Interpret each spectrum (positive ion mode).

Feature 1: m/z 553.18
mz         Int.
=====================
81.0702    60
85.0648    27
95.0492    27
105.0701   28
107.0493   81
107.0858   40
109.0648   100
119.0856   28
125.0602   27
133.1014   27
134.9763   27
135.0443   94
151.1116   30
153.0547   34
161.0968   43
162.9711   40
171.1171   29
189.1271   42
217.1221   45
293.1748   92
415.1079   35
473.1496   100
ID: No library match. No confident formula. Small ions: 171.1171 C13H15+, 133.1014 C10H13+, 125.0602 C7H9O2+, 119.0856 C9H11+, 107.0858 C8H11+, 107.0493 C7H7O+, 105.0701 C8H9+, 95.0492 C6H7O+, 85.0648 C5H9O+, 81.0702 C6H9+. Retention time: 440 s.

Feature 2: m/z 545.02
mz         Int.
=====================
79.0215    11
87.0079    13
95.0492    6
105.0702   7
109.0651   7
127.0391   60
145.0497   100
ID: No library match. No confident formula. Small ions: 127.0391 C6H7O3+, 109.0651 C7H9O+, 105.0702 C8H9+, 95.0492 C6H7O+, 87.0079 C3H3O3+. Retention time: 441 s.

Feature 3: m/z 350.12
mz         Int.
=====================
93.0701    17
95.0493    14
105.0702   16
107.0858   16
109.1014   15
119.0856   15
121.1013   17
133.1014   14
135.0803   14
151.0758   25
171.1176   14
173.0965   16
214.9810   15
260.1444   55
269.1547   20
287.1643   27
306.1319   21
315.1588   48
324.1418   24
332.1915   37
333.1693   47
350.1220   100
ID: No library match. No confident formula. Small ions: 171.1176 C13H15+, 133.1014 C10H13+, 121.1013 C9H13+, 119.0856 C9H11+, 109.1014 C8H13+, 107.0858 C8H11+, 105.0702 C8H9+, 95.0493 C6H7O+, 93.0701 C7H9+. Retention time: 437 s.

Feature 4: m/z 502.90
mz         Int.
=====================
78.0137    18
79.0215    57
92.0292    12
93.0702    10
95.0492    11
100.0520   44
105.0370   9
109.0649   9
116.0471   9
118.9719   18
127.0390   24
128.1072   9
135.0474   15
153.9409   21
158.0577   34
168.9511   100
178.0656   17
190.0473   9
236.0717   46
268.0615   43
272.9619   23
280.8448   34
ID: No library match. No confident formula. Small ions: 128.1072 C7H14NO+, 109.0649 C7H9O+, 95.0492 C6H7O+, 93.0702 C7H9+. Retention time: 442 s.

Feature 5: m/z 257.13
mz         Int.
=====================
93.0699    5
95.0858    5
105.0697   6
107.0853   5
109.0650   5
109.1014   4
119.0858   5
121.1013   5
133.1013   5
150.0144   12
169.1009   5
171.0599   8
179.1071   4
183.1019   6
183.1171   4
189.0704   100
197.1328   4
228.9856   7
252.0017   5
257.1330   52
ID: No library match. No confident formula. Small ions: 169.1009 C13H13+, 107.0853 C8H11+, 105.0697 C8H9+, 93.0699 C7H9+. Retention time: 474 s.

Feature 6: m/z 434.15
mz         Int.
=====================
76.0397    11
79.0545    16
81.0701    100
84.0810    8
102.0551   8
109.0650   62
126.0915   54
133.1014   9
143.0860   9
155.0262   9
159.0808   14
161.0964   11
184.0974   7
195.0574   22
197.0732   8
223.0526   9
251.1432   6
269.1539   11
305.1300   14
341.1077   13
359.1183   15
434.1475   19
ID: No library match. No confident formula. Small ions: 143.0860 C11H11+, 133.1014 C10H13+, 126.0915 C7H12NO+, 109.0650 C7H9O+, 102.0551 C4H8NO2+, 84.0810 C5H10N+, 81.0701 C6H9+, 79.0545 C6H7+, 76.0397 C2H6NO2+. Retention time: 448 s.

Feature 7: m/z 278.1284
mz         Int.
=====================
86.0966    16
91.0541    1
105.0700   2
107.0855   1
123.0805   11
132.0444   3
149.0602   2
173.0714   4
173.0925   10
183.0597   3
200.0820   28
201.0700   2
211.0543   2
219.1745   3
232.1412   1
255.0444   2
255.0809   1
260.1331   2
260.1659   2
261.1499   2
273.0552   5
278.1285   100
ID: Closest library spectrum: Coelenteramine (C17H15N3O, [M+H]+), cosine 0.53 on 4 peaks; too weak to name it. No confident formula. Small ions: 173.0925 C7H13N2O3+, 107.0855 C8H11+, 105.0700 C8H9+, 91.0541 C7H7+, 86.0966 C5H12N+. Retention time: 444 s.

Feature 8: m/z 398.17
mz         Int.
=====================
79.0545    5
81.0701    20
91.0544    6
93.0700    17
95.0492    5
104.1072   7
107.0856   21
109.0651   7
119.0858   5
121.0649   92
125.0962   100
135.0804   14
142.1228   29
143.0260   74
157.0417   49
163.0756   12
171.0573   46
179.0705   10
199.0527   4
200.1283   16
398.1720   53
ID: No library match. No confident formula. Small ions: 142.1228 C8H16NO+, 125.0962 C8H13O+, 121.0649 C8H9O+, 119.0858 C9H11+, 109.0651 C7H9O+, 107.0856 C8H11+, 104.1072 C5H14NO+, 93.0700 C7H9+, 91.0544 C7H7+, 81.0701 C6H9+. Retention time: 466 s.

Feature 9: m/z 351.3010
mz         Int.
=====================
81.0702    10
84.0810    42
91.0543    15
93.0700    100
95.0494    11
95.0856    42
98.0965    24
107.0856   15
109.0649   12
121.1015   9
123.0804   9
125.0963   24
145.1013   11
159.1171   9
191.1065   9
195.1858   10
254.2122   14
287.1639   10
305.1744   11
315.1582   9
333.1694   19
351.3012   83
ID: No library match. No confident formula. Small ions: 159.1171 C12H15+, 145.1013 C11H13+, 125.0963 C8H13O+, 121.1015 C9H13+, 109.0649 C7H9O+, 107.0856 C8H11+, 98.0965 C6H12N+, 95.0856 C7H11+, 95.0494 C6H7O+, 93.0700 C7H9+, 91.0543 C7H7+, 84.0810 C5H10N+, 81.0702 C6H9+. Retention time: 455 s.

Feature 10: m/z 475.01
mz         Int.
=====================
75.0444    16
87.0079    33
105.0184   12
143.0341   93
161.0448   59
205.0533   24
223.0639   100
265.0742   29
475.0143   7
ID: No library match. No confident formula. Small ions: 105.0184 C3H5O4+, 87.0079 C3H3O3+, 75.0444 C3H7O2+. Retention time: 444 s.

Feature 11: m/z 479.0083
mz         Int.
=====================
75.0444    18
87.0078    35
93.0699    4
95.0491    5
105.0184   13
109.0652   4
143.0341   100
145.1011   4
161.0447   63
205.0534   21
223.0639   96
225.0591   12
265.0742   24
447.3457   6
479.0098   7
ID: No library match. No confident formula. Small ions: 105.0184 C3H5O4+, 87.0078 C3H3O3+, 75.0444 C3H7O2+. Retention time: 444 s.

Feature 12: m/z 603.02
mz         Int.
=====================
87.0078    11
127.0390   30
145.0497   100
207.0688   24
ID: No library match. No confident formula. Small ions: 127.0390 C6H7O3+, 87.0078 C3H3O3+. Retention time: 474 s.

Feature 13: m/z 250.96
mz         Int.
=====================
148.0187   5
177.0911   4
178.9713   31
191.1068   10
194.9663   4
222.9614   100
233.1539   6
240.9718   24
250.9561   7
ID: Reads as inorganic or metal-containing ion. Estimated probability 0.80. Retention time: 466 s.

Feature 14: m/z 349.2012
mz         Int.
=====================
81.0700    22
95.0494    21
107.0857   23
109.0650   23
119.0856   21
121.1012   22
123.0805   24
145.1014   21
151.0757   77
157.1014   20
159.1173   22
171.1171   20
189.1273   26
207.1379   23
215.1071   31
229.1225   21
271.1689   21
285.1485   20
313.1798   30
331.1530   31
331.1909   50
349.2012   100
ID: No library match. No confident formula. Small ions: 171.1171 C13H15+, 159.1173 C12H15+, 157.1014 C12H13+, 145.1014 C11H13+, 123.0805 C8H11O+, 121.1012 C9H13+, 119.0856 C9H11+, 109.0650 C7H9O+, 107.0857 C8H11+, 95.0494 C6H7O+, 81.0700 C6H9+. Retention time: 447 s.

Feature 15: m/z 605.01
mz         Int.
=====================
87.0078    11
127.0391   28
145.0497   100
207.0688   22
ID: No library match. No confident formula. Small ions: 127.0391 C6H7O3+, 87.0078 C3H3O3+. Retention time: 474 s.

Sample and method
Study organism: Pseudonitzschia
MS platform: Q-Exactive
This injection: extract: unfiltered; setting: coastal seawater site; material: coastal seawater dissolved organic matter
Dataset: Pseudonitzschia Metabolomes
MassIVE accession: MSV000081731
